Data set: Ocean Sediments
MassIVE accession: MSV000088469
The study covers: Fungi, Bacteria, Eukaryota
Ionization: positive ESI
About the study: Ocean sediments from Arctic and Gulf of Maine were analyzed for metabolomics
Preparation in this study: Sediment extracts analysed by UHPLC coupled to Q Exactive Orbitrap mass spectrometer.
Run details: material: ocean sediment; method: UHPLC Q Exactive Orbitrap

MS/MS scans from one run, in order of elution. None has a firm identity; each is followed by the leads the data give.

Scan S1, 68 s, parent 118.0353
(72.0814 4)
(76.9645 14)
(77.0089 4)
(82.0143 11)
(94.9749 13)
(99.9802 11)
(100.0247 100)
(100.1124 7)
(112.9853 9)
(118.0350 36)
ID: Likely magnesium adduct ion: MgC2H8NO3+. Confidence 0.90.

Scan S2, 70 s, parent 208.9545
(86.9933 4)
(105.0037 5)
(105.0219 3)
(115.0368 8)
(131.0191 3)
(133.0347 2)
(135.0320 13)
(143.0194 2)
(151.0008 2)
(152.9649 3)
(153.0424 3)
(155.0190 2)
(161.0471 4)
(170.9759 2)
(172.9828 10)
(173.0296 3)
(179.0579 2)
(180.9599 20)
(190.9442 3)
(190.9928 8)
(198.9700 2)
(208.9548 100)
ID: Likely inorganic or metal-containing ion. A better scan would help confirm this. Confidence 0.78.

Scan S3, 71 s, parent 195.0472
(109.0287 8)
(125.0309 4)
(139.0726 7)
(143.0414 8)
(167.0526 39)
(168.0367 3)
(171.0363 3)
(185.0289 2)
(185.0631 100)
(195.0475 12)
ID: Losses from the precursor: CO to 167.0526. By mass alone: 109.0287 C6H5O2+.

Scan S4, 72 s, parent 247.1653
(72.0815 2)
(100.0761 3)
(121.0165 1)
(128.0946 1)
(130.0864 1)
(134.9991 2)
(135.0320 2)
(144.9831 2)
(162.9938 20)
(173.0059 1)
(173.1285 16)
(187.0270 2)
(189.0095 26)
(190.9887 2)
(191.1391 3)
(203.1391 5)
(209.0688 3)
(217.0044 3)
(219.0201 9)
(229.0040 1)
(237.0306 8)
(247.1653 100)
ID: By mass alone: 173.1285 C8H17N2O2+, 130.0864 C6H12NO2+, 100.0761 C5H10NO+, 72.0815 C4H10N+.

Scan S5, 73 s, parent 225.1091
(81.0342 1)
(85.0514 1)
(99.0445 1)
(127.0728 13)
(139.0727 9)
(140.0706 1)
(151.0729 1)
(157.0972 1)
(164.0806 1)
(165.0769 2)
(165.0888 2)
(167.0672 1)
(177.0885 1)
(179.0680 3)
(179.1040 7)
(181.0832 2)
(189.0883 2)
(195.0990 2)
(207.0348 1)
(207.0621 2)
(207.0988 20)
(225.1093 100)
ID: Losses from the precursor: H2O to 207.0988, CH2O to 195.0990, CH2O2 to 179.1040, C2H6O to 179.0680. By mass alone: 99.0445 C5H7O2+.

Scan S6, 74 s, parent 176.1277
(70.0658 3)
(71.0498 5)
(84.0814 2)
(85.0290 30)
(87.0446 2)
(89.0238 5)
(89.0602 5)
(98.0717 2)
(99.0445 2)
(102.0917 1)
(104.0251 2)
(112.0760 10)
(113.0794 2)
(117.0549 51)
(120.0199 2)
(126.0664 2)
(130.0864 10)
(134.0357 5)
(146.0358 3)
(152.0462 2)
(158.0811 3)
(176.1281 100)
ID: Ion formula probably C8H18NO3+. This spectrum alone may not be enough to confirm it. Confidence 0.83.
Peak assignments: 176.1281 C8H18NO3+ precursor; 130.0864 C6H12NO2+ loss of C2H6O; 117.0549 C5H9O3+ loss of C3H9N; 112.0760 C6H10NO+ loss of C2H8O2; 99.0445 C5H7O2+ loss of C3H11NO; 89.0602 C4H9O2+ loss of C4H9NO; 89.0238 C3H5O3+ loss of C5H13N; 85.0290 C4H5O2+ loss of C4H13NO; 71.0498 C4H7O+ loss of C4H11NO2; 70.0658 C4H8N+ loss of C4H10O3

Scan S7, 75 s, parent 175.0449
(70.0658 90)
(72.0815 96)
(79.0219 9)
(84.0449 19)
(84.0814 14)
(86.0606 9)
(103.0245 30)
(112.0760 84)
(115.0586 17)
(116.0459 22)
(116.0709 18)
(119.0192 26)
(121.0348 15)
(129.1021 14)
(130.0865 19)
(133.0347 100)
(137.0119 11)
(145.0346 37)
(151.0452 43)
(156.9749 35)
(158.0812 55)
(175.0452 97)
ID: Losses from the precursor: CH2O to 145.0346, C2H2O to 133.0347.

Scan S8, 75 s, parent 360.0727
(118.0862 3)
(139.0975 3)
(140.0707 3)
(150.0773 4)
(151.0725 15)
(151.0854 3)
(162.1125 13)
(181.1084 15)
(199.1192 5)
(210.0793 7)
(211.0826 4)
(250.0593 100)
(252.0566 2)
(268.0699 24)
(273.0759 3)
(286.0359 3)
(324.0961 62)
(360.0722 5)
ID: Losses from the precursor: HCl to 324.0961.
